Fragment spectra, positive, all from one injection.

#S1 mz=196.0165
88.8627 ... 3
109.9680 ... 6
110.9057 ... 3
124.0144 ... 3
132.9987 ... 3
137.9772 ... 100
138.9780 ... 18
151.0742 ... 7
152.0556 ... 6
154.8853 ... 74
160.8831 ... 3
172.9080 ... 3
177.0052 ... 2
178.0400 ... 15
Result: Likely inorganic or metal-containing ion. (p = 0.65) The spectrum may be mixed. Eluted at 29.8 min. CE 35.

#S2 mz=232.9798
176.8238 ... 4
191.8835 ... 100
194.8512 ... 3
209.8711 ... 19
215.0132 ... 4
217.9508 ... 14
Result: Likely inorganic or metal-containing ion. This scan alone may not settle the call. (p = 0.78). Eluted at 29.9 min. CE 35.

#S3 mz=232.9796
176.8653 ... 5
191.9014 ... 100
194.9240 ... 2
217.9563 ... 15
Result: Likely inorganic or metal-containing ion. This scan alone may not settle the call. (p = 0.78) The spectrum may be mixed. Eluted at 30.0 min. CE 35.

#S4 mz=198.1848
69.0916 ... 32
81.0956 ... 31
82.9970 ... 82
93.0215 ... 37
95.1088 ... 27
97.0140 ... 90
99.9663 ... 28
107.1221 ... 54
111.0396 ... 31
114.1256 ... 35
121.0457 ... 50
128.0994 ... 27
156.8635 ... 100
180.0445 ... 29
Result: Mass differences fit C3H9NO2 to 107.1221. Eluted at 30.0 min. CE 35.

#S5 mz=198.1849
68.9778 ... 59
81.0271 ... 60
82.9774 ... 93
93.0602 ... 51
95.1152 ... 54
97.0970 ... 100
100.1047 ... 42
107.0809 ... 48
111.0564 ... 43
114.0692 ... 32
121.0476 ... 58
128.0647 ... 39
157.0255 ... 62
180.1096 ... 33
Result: Ion formula probably C12H24NO+. Some main peaks are unassigned, so the spectrum may be mixed. The spectrum may be mixed. Eluted at 30.1 min. CE 35.

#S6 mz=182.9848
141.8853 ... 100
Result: Likely inorganic or metal-containing ion. (p = 0.65). Eluted at 30.3 min. CE 35.

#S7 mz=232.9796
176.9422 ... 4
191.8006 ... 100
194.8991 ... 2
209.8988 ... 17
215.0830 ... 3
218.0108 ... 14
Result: Likely inorganic or metal-containing ion. (p = 0.80). Eluted at 30.4 min. CE 35.

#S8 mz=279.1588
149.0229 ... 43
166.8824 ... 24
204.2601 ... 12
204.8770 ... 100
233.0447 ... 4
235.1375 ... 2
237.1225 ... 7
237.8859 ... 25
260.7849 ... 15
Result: Ion formula probably C16H23O4+. Some main peaks are unassigned, so the spectrum may be mixed. Eluted at 30.4 min. CE 35.

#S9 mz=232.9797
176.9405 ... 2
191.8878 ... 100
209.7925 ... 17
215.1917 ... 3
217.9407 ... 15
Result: Likely inorganic or metal-containing ion. (p = 0.80). Eluted at 30.4 min. CE 35.

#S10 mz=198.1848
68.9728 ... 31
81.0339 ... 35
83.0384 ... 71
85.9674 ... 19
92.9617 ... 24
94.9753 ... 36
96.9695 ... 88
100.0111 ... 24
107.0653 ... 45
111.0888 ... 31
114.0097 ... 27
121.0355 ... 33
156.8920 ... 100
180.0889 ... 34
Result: Unassigned. Eluted at 30.5 min. CE 35.

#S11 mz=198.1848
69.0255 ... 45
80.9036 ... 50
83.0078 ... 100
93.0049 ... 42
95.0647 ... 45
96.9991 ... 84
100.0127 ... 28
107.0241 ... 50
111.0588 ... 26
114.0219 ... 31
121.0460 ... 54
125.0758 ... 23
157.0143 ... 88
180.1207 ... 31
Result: Ion formula probably C12H24NO+. Some main peaks are unassigned, so the spectrum may be mixed. Eluted at 30.5 min. CE 35.

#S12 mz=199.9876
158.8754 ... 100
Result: Likely inorganic or metal-containing ion. This scan alone may not settle the call. (p = 0.78). Eluted at 30.6 min. CE 35.

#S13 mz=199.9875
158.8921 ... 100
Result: Likely inorganic or metal-containing ion. (p = 0.80) The spectrum may be mixed. Eluted at 30.7 min. CE 35.

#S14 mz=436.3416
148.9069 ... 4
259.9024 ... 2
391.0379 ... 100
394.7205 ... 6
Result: Ion formula probably C26H46NO4+. Some main peaks are unassigned, so the spectrum may be mixed. Eluted at 30.7 min. CE 35.

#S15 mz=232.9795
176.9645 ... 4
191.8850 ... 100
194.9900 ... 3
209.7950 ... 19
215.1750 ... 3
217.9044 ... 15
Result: Likely inorganic or metal-containing ion. (p = 0.80). Eluted at 30.8 min. CE 35.

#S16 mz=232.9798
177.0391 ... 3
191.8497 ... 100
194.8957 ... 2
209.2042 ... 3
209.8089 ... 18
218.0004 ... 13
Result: Likely inorganic or metal-containing ion. This scan alone may not settle the call. (p = 0.78). Eluted at 30.9 min. CE 35.

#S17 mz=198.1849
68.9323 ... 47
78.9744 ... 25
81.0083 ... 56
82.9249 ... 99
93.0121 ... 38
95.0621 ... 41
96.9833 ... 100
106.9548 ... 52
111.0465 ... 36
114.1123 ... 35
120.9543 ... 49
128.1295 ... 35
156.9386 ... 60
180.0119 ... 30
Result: Ion formula probably C12H24NO+. Some main peaks are unassigned, so the spectrum may be mixed. Eluted at 30.9 min. CE 35.

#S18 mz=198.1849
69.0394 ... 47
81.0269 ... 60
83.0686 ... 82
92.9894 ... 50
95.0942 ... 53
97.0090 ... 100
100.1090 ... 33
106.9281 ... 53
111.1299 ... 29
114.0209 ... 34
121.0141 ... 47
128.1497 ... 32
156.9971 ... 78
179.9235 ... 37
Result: Ion formula probably C12H24NO+. Some main peaks are unassigned, so the spectrum may be mixed. Eluted at 31.0 min. CE 35.

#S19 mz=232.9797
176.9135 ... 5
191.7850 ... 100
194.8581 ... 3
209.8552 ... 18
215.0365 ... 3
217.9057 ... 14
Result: Likely inorganic or metal-containing ion. (p = 0.65). Eluted at 31.2 min. CE 35.

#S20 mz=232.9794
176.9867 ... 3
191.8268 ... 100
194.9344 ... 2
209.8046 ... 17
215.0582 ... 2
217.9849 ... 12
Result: Likely inorganic or metal-containing ion. This scan alone may not settle the call. (p = 0.78) The spectrum may be mixed. Eluted at 31.3 min. CE 35.

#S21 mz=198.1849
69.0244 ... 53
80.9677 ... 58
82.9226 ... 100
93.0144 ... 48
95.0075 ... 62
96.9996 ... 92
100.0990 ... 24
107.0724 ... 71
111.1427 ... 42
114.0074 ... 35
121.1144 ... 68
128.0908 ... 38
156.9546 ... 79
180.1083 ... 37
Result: Ion formula probably C12H24NO+. Some main peaks are unassigned, so the spectrum may be mixed. Eluted at 31.4 min. CE 35.

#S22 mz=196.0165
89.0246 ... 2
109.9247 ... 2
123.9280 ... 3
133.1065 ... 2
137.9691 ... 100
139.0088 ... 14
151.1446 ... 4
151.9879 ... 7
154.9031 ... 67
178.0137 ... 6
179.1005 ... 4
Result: Likely inorganic or metal-containing ion. (p = 0.80) The spectrum may be mixed. Eluted at 31.6 min. CE 35.

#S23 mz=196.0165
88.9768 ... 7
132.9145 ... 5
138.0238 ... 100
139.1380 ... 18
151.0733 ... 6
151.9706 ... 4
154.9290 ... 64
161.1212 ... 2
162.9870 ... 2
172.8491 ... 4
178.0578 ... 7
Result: Likely inorganic or metal-containing ion. This scan alone may not settle the call. (p = 0.78). Eluted at 31.7 min. CE 35.

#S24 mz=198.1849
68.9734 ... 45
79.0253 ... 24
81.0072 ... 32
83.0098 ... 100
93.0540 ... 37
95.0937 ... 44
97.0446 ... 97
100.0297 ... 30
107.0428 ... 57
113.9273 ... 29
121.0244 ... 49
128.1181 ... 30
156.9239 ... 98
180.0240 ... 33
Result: Fragments with one fitting formula: 128.1181 C6H14N3+. The spectrum may be mixed. Eluted at 31.9 min. CE 35.

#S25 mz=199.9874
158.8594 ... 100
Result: Likely inorganic or metal-containing ion. This scan alone may not settle the call. (p = 0.78). Eluted at 31.9 min. CE 35.

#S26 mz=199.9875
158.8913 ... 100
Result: Likely inorganic or metal-containing ion. This scan alone may not settle the call. (p = 0.78) The spectrum may be mixed. Eluted at 32.0 min. CE 35.

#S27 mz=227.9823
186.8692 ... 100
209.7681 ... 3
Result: Likely inorganic or metal-containing ion. (p = 0.65). Eluted at 32.2 min. CE 35.

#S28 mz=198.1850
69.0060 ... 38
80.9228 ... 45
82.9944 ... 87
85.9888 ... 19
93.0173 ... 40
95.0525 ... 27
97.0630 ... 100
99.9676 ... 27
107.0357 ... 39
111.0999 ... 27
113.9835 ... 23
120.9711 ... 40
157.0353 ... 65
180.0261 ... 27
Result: Ion formula probably C12H24NO+. Some main peaks are unassigned, so the spectrum may be mixed. Eluted at 32.2 min. CE 35.

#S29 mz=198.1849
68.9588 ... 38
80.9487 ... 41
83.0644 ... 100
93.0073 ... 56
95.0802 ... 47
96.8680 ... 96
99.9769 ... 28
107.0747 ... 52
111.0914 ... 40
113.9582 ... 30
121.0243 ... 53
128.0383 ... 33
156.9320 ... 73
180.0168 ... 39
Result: Ion formula probably C12H24NO+. Some main peaks are unassigned, so the spectrum may be mixed. Eluted at 32.2 min. CE 35.

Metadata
Mass spectrometer: LTQ-FT (Thermo Fisher Scientific)
Run details: blank or medium control
Project: LC-MS analysis of parsley
Accession: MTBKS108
